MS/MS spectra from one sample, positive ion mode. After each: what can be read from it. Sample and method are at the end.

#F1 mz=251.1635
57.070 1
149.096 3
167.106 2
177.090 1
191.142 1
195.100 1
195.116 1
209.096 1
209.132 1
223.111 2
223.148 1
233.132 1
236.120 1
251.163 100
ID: Ion C15H23O3+, likely [M+H]+ of C15H22O3; structure open. RT 560 s.
Peak formulas, by exact mass: 251.163: C15H23O3+ precursor; 195.100: C11H15O3+ loss of C4H8; 191.142: C13H19O+ loss of C2H4O2; 177.090: C11H13O2+ loss of C4H10O; 167.106: C10H15O2+ loss of C5H8O; 149.096: C10H13O+; 57.070: C4H9+

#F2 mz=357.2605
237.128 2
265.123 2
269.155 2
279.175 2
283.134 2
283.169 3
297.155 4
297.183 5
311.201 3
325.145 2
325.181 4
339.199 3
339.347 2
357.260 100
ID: The ion is C18H38NaO5+. This ion alone may not settle the call. RT 572 s.

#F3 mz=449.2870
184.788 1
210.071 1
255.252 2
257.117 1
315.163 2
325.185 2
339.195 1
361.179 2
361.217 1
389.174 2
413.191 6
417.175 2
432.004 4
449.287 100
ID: Tentative composition C24H42NaO6+. A better scan would help confirm this. RT 577 s.

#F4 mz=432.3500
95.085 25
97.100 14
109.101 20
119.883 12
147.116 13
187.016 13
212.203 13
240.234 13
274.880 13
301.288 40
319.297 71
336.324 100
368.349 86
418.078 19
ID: Low-mass fragments fit 147.116 C11H15+, 109.101 C8H13+, 97.100 C7H13+, 95.085 C7H11+. RT 602 s.

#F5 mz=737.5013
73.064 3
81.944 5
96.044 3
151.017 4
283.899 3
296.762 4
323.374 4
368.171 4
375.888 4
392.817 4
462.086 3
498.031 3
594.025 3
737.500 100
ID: The ion is C36H74NaO13+. This ion alone may not settle the call. RT 606 s.

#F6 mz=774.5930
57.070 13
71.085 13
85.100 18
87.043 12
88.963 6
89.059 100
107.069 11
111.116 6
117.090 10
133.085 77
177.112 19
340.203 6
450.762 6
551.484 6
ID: Tentatively CCCCCCCCCCCCCCCOCCOCCOCCOCCOCCOCCOCCOCCOCCOCCOCCOCCO or a related isomer (C39H80O13, [M+NH4]+). RT 661 s.
Peak formulas, by exact mass: 177.112: C8H17O4+; 133.085: C6H13O3+; 117.090: C6H13O2+; 111.116: C8H15+; 107.069: C4H11O3+; 89.059: C4H9O2+; 87.043: C4H7O2+; 85.100: C6H13+; 71.085: C5H11+; 57.070: C4H9+
Possible structures for C39H80O13 [M+NH4]+ (probability): CCCCCCCCCCCCCCCOCCOCCOCCOCCOCCOCCOCCOCCOCCOCCOCCOCCO, p=0.53; none of these, p=0.47

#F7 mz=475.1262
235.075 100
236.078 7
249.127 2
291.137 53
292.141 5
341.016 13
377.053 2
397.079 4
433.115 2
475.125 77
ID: Tentative composition C28H28BrO2+. RT 662 s.
Peak formulas, by exact mass: 475.125: C28H28BrO2+ precursor; 397.079: C22H22BrO2+ loss of C6H6; 341.016: C18H14BrO2+; 291.137: C20H19O2+; 235.075: C16H11O2+

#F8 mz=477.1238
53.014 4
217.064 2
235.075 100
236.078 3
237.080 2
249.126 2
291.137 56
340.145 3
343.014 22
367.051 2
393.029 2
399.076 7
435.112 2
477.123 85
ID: Candidate ion formulas, none certain: C23H26ClN2O5S+ 0.10. RT 662 s.

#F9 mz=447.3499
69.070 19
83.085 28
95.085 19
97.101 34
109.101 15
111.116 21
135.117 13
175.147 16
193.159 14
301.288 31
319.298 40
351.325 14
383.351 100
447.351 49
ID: Low-mass fragments fit 135.117 C10H15+, 111.116 C8H15+, 109.101 C8H13+, 97.101 C7H13+, 95.085 C7H11+, 83.085 C6H11+, 69.070 C5H9+. Candidate ion formulas, none certain: C25H51O4S+ 0.28. RT 668 s.

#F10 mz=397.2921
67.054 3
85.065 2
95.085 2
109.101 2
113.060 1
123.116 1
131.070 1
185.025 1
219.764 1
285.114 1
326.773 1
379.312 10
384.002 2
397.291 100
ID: Low-mass fragments fit 131.070 C6H11O3+, 123.116 C9H15+, 113.060 C6H9O2+, 109.101 C8H13+, 95.085 C7H11+, 85.065 C5H9O+, 67.054 C5H7+. RT 668 s.

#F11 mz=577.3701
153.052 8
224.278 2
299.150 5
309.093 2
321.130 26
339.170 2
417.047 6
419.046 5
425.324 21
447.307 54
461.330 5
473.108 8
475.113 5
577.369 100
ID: The ion is C28H58KO9+. This ion alone may not settle the call. RT 674 s.

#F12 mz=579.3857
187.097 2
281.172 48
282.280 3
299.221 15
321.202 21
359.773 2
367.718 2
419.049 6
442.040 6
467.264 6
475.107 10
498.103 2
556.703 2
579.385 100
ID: Ion C31H56NaO8+, likely [M+Na]+ of C31H56O8; structure open. A better scan would help confirm this. RT 687 s.
Peak formulas, by exact mass: 579.385: C31H56NaO8+ precursor; 321.202: C17H30NaO4+; 299.221: C17H31O4+; 281.172: C14H26NaO4+

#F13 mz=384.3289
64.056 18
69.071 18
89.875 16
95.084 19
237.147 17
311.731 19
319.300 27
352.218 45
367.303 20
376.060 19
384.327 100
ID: Tentative composition C23H46NOS+. A better scan would help confirm this. RT 691 s.

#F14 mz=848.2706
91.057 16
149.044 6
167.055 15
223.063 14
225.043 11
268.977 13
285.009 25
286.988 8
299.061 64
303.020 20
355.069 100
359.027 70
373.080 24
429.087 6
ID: Reads as siloxane background ion. RT 764 s.

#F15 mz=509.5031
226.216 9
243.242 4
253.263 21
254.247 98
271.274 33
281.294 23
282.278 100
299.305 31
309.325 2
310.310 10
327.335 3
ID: Tentatively N-[2-(tetradecanoylamino)ethyl]hexadecanamide, CCCCCCCCCCCCCCCC(=O)NCCNC(=O)CCCCCCCCCCCCC or a related isomer (C32H64N2O2, [M+H]+). Class: Fatty Acyls. RT 777 s.
Peak formulas, by exact mass: 310.310: C20H40NO+; 299.305: C18H39N2O+; 282.278: C18H36NO+; 281.294: C18H37N2+; 271.274: C16H35N2O+; 254.247: C16H32NO+; 253.263: C16H33N2+; 226.216: C14H28NO+
Possible structures for C32H64N2O2 [M+H]+ (probability): N-[2-(tetradecanoylamino)ethyl]hexadecanamide, CCCCCCCCCCCCCCCC(=O)NCCNC(=O)CCCCCCCCCCCCC, p=0.44; none of these, p=0.56

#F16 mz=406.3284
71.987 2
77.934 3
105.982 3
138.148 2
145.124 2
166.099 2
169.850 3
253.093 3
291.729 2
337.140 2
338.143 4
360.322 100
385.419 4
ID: Tentative composition C23H45NNaO3+. RT 810 s.
Peak formulas, by exact mass: 360.322: C22H43NNaO+ loss of CH2O2
Possible structures for C23H45NO3 [M+Na]+ (probability): Serinolamide A, CCCCCCCCCCCCCC=CCCC(=O)N(C)C(CO)COC, p=0.11; 11-(dodecanoylamino)undecanoic acid, CCCCCCCCCCCC(=O)NCCCCCCCCCCC(=O)O, p=0.04; none of these, p=0.85

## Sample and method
Source given for the study: environmental samples
Acquired on: Q Exactive
Sample: setting: Eastern Tropical North Pacific, deep water (>500 m); material: deep seawater dissolved organic matter
Title: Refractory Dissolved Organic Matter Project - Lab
Tags: dissolved organic matter
Accession: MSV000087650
